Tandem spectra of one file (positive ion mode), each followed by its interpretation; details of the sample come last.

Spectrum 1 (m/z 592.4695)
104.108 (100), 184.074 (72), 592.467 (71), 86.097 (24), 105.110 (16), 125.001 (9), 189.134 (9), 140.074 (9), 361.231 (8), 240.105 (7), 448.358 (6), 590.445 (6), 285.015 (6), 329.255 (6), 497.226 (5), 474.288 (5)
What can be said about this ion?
Fragments with one fitting formula: 104.108 C5H14NO+, 86.097 C5H12N+. Often a marker: 104.108 (choline); isomers are possible. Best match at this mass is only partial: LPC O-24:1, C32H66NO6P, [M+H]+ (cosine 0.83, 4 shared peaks). Eluted at 568 s.

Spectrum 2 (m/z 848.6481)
184.074 (100), 848.646 (24), 789.573 (19), 791.587 (18, C46H82NO7P+•), 790.581 (10, C46H81NO7P+), 146.986 (7), 643.597 (7), 792.595 (5, C46H83NO7P+), 185.076 (3), 644.589 (3), 164.991 (3), 645.613 (3), 86.097 (3), 666.585 (3), 665.579 (3), 793.580 (2), 184.181 (2), 521.427 (2), 162.956 (2)
Annotation?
Tentatively the lipid PC O-42:6 (C50H90NO7P, [M+H]+). A better scan would help confirm this. Eluted at 578 s.

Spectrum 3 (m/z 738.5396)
184.073 (100), 601.522 (21, C39H69O4+), 185.075 (15), 679.458 (14), 738.540 (13, precursor), 681.469 (8), 146.981 (7), 599.502 (7), 109.104 (5), 537.511 (4), 137.084 (4), 682.473 (4), 135.118 (4), 287.091 (4), 427.226 (4), 239.234 (3), 251.125 (3), 680.481 (3), 342.295 (3), 542.511 (3), 683.483 (3), 734.557 (3), 164.996 (3), 555.471 (3), 207.114 (3), 559.478 (3), 683.447 (3), 340.158 (3), 543.497 (3), 567.238 (3), 421.233 (3), 725.547 (2), 556.474 (2), 597.486 (2), 283.067 (2), 533.478 (2)
Best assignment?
Tentatively the lipid PC O-34:5 (C42H76NO7P, [M+H]+). Eluted at 578 s.

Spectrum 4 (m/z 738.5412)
184.074 (100), 601.521 (18, C39H69O4+), 679.475 (11, C39H68O7P+), 599.502 (8), 146.983 (6), 683.473 (6), 600.502 (5, C38H66NO4+), 666.489 (4, C38H69NO6P+), 557.498 (3), 191.180 (3), 680.474 (3), 559.471 (3), 571.464 (3), 725.561 (3), 186.079 (3), 306.290 (3), 387.281 (3), 639.361 (3), 557.273 (3), 170.055 (3), 435.296 (3), 425.179 (3), 503.296 (3), 214.169 (3), 361.294 (3), 403.318 (3), 444.340 (2), 280.253 (2), 696.466 (2), 435.182 (2), 124.030 (2), 600.686 (2), 721.489 (2), 537.505 (2), 735.548 (2), 391.242 (2)
Annotation?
Likely the lipid PC O-34:5 (C42H76NO7P, [M+H]+). Eluted at 572 s.

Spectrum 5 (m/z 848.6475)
184.073 (100), 789.576 (31), 848.642 (23), 791.589 (17, C46H82NO7P+•), 790.592 (9), 667.594 (7), 792.600 (7, C46H83NO7P+), 86.105 (5), 793.604 (5), 185.080 (4), 645.607 (4), 644.606 (4), 665.575 (4), 643.626 (4), 845.631 (3), 364.368 (3), 121.103 (3), 666.582 (3), 781.557 (2), 125.024 (2), 605.539 (2), 361.261 (2), 646.629 (2), 792.510 (2)
Which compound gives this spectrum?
Tentatively the lipid PC O-42:6 (C50H90NO7P, [M+H]+). A better scan would help confirm this. Eluted at 576 s.

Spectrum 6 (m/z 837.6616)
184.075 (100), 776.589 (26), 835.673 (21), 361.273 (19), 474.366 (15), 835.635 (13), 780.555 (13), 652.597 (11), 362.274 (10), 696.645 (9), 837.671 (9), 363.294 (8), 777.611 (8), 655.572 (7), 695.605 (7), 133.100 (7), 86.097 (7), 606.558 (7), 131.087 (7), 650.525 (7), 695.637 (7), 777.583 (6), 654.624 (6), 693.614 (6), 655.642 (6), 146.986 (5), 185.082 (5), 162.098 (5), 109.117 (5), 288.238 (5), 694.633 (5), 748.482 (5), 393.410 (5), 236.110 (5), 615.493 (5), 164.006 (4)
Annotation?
Fragments with one fitting formula: 131.087 C10H11+, 86.097 C5H12N+. Eluted at 570 s.

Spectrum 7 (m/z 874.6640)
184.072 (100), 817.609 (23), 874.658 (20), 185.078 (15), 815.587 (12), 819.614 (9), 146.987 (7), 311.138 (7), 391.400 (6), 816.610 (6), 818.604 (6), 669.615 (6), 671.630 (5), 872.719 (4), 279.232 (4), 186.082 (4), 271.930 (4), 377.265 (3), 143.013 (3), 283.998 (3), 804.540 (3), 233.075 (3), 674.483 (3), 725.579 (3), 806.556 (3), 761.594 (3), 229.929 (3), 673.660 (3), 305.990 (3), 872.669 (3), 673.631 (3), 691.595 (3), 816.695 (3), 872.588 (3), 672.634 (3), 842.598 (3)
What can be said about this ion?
Tentative composition C52H93NO7P+. A better scan would help confirm this. Eluted at 580 s.

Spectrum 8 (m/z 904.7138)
184.074 (100), 629.543 (15), 902.691 (12), 601.437 (7), 841.589 (6), 832.591 (6), 900.689 (6), 614.430 (6), 843.641 (6), 605.552 (5, C39H73O4+), 283.259 (5), 526.372 (5, C29H53NO5P+), 186.078 (5), 727.555 (4), 847.654 (4), 843.509 (4), 592.490 (4), 698.648 (4), 459.308 (4), 718.594 (4), 551.318 (4), 871.544 (3), 719.628 (3), 143.010 (3), 723.527 (3)
Which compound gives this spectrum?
Likely the lipid PC O-46:6 (C54H98NO7P, [M+H]+). Eluted at 574 s.

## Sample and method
Species: Homo sapiens
Instrument: maXis
Study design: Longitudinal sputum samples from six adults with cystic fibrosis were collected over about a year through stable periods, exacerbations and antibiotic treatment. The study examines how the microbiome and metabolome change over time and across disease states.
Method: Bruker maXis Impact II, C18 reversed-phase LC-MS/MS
Extract: ethyl acetate and methanol
Clinical group: cystic fibrosis
Material: sputum
Data set: Longitudinal CF Sputum Samples
MassIVE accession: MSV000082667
